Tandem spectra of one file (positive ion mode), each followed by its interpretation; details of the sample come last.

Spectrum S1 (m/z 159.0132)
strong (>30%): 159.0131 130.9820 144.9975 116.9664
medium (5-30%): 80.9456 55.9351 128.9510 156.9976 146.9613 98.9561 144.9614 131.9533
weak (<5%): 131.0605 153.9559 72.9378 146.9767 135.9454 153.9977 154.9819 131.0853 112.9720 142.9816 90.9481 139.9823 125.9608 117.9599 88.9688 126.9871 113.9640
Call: Likely inorganic or metal-containing ion. Estimated probability 0.80. It comes off at 0.7 min.

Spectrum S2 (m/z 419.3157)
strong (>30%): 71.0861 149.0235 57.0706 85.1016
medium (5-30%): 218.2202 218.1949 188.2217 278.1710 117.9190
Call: Likely formula C26H42O4 ([M+H]+, ion C26H43O4+). Likely class: Benzene and substituted derivatives. Estimated probability 0.97. It comes off at 0.7 min.
Assigned peaks: 57.0706 = C4H9+; 71.0861 = C5H11+; 85.1016 = C6H13+; 149.0235 = C8H5O3+
Structure candidates for C26H42O4 [M+H]+, most likely first: Diisononyl phthalate, CC(C)CCCCCCOC(=O)c1ccccc1C(=O)OCCCCCCC(C)C 30%; Bis(3,5,5-trimethylhexyl) phthalate, CC(CCOC(=O)c1ccccc1C(=O)OCCC(C)CC(C)(C)C)CC(C)(C)C 5%; bis(2,4-dimethylheptyl) benzene-1,2-dicarboxylate, CCCC(C)CC(C)COC(=O)c1ccccc1C(=O)OCC(C)CC(C)CCC 3%; none of these 62%

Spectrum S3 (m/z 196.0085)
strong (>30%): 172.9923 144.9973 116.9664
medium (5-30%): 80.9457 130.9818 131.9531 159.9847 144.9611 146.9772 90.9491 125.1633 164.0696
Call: Likely inorganic or metal-containing ion. Estimated probability 0.80. It comes off at 0.7 min.

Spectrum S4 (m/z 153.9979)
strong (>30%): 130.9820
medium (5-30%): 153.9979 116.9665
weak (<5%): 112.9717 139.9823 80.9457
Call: Likely inorganic or metal-containing ion. Estimated probability 0.80. It comes off at 0.7 min.

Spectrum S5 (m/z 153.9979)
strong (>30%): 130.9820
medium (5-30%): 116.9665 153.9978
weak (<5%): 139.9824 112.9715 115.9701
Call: Likely inorganic or metal-containing ion. Estimated probability 0.80. It comes off at 0.8 min.

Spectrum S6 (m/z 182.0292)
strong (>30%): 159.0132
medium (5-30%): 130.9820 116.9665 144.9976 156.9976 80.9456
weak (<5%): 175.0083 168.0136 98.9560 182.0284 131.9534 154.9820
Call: Likely inorganic or metal-containing ion. A better scan would help confirm this. Estimated probability 0.78. It comes off at 0.8 min.

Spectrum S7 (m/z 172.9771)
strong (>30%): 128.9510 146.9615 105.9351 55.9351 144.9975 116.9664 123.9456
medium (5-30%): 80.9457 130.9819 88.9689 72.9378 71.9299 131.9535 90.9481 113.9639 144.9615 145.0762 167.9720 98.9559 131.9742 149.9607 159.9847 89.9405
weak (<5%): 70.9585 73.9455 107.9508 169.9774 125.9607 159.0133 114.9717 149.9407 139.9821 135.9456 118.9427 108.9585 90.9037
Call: Likely inorganic or metal-containing ion. Estimated probability 0.80. It comes off at 0.8 min.

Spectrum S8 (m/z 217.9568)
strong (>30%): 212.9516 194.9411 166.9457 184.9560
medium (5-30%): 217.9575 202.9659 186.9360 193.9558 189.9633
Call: Likely inorganic or metal-containing ion. Estimated probability 0.80. It comes off at 0.8 min.

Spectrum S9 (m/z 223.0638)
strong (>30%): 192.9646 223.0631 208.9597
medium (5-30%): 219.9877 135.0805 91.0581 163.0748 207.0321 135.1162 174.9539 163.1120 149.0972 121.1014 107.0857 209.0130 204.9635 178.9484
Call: No confident formula. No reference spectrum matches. It comes off at 0.8 min.

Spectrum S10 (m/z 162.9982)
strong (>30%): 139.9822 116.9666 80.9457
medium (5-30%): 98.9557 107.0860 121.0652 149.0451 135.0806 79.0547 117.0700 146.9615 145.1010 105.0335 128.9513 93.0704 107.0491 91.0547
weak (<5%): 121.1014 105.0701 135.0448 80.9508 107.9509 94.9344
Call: Likely inorganic or metal-containing ion. A better scan would help confirm this. Estimated probability 0.78. It comes off at 0.9 min.

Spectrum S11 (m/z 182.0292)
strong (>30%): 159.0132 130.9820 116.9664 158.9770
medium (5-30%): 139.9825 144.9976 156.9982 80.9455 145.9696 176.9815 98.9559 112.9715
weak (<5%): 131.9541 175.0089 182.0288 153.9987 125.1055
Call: Likely inorganic or metal-containing ion. A better scan would help confirm this. Estimated probability 0.78. It comes off at 0.9 min.

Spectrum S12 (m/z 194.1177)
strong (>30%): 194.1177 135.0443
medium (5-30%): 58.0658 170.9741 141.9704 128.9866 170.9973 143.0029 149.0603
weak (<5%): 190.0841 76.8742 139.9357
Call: Ion formula C11H16NO2+; adduct and structure open. A better scan would help confirm this. Estimated probability 0.97. It comes off at 0.9 min.
Assigned peaks: 58.0658 = C3H8N+; 135.0443 = C8H7O2+ loss of C3H9N; 149.0603 = C9H9O2+ loss of C2H7N; 194.1177 = precursor
Structure candidates for C11H15NO2 [M+H]+, most likely first: 2-phenyl-2-(propylamino)acetic acid, CCCNC(C(=O)O)c1ccccc1 16%; none of these 84%

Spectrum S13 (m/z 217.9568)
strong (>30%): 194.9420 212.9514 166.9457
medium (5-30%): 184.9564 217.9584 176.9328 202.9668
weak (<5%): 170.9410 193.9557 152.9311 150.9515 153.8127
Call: Likely inorganic or metal-containing ion. Estimated probability 0.80. It comes off at 0.9 min.

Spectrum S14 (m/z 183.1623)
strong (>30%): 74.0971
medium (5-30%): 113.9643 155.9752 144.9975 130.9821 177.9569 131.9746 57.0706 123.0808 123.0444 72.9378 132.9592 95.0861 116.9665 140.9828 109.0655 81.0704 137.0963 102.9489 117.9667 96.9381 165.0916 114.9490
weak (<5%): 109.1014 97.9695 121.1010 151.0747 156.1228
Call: No confident formula. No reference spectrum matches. It comes off at 0.9 min.

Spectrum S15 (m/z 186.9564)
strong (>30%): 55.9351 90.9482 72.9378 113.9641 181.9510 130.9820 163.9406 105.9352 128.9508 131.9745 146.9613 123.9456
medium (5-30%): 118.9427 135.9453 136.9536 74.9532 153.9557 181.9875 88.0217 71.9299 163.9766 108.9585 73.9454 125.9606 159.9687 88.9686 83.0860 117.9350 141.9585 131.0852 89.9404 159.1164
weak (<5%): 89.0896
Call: Likely inorganic or metal-containing ion. Estimated probability 0.80. It comes off at 0.9 min.

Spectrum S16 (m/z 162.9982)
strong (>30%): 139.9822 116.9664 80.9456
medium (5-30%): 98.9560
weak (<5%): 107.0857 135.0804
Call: Likely inorganic or metal-containing ion. Estimated probability 0.80. It comes off at 1.0 min.

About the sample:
Instrument: Q Exactive HF
Run type: blank
Title: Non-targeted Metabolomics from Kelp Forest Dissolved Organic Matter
